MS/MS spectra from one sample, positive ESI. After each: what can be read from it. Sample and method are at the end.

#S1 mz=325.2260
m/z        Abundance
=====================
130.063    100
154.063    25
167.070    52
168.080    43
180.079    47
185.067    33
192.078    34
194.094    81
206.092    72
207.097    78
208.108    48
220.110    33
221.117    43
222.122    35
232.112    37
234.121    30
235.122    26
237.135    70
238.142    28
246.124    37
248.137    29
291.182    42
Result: Best ion formula, uncertain: C21H29N2O+. Some main peaks are unassigned, so the spectrum may be mixed. RT = 4.0 min

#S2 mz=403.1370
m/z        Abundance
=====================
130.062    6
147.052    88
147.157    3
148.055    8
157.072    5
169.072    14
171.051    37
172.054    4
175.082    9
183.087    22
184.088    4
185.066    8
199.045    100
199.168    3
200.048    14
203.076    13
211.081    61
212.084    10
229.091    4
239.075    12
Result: Ion C22H19N4O4+, likely [M+H]+ of C22H18N4O4; structure open. (p = 0.89). RT = 5.0 min.
Ranked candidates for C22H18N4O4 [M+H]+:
  chaetominine, CC1C(=O)N2c3ccccc3C3(O)CC(n4cnc5ccccc5c4=O)C(=O)N1C23, p=40%
  Tryptoquivaline F, CC1NC2N(C1=O)c1ccccc1C21CC(n2cnc3ccccc3c2=O)C(=O)O1, p=12%
  none of these, p=48%
Assigned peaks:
  211.081 C8H11N4O3+ loss of C14H8O
  203.076 C6H11N4O4+
  199.045 C6H7N4O4+
  185.066 C6H9N4O3+
  183.087 C7H11N4O2+
  171.051 C5H7N4O3+
  169.072 C6H9N4O2+
  157.072 C5H9N4O2+
  130.062 C4H8N3O2+

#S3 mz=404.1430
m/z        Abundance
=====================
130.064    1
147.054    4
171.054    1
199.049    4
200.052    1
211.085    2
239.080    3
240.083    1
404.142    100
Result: Ion formula C22H19N4O4+; adduct and structure open. The selected precursor is its M+1 isotope peak. RT = 5.0 min

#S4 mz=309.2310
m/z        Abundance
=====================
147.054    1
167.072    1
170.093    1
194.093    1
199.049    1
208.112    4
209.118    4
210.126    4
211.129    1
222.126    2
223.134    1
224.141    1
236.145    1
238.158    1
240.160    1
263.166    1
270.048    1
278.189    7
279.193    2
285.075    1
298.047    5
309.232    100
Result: Best ion formula, uncertain: C21H29N2+. RT = 5.0 min

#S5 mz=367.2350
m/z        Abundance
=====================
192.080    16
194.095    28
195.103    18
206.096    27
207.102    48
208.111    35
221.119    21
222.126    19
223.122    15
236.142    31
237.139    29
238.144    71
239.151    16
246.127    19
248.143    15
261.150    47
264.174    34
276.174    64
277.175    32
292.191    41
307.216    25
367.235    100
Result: Likely Fumigaclavine C, C=CC(C)(C)c1[nH]c2cccc3c2c1CC1C3C(OC(C)=O)C(C)CN1C (C23H30N2O2, [M+H]+). RT = 5.0 min

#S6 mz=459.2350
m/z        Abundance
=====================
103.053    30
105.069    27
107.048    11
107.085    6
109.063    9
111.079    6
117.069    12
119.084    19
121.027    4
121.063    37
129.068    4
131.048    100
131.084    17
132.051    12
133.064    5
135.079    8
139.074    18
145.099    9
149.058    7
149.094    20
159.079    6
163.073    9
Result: Ion formula C26H35O7+; adduct and structure open. RT = 6.2 min

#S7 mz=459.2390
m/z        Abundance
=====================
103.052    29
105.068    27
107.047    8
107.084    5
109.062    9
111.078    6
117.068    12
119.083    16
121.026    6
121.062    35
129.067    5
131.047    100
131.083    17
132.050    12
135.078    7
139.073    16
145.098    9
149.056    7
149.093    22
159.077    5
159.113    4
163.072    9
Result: Ion formula C26H35O7+; adduct and structure open. This scan alone may not settle the call. Some main peaks are unassigned, so the spectrum may be mixed. RT = 6.2 min

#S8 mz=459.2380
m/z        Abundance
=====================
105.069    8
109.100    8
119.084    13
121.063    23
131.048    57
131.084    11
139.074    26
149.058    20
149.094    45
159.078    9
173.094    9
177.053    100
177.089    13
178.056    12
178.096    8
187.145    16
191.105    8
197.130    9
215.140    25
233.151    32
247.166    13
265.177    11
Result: Ion formula C26H35O7+; adduct and structure open. Some main peaks are unassigned, so the spectrum may be mixed. RT = 6.2 min

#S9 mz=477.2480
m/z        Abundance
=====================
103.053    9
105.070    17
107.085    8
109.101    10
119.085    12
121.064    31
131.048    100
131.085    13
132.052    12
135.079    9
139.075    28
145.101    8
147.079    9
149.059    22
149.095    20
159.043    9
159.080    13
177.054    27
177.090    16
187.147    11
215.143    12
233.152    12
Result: Best ion formula, uncertain: C26H37O8+. This ion alone may not settle the call. (p = 0.90). RT = 6.2 min.
Assigned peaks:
  233.152 C15H21O2+
  215.143 C15H19O+
  187.147 C14H19+
  177.054 C10H9O3+
  159.080 C11H11O+
  149.059 C9H9O2+
  147.079 C10H11O+
  145.101 C11H13+
  139.075 C8H11O2+
  131.085 C10H11+
  131.048 C9H7O+
  121.064 C8H9O+
  119.085 C9H11+
  109.101 C8H13+
  107.085 C8H11+
  105.070 C8H9+
  103.053 C8H7+

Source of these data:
Organism: Fungi
Mass spectrometer: Xevo G2-S QTof
Medium: solid medium
Extract: ethyl acetate, C18 solid phase extraction
Method: reverse phase C18, positive ESI, Xevo G2-S QTof
Material: fungal culture extract
Study: Metabolomic data of fungi from the Brazilian Amazon
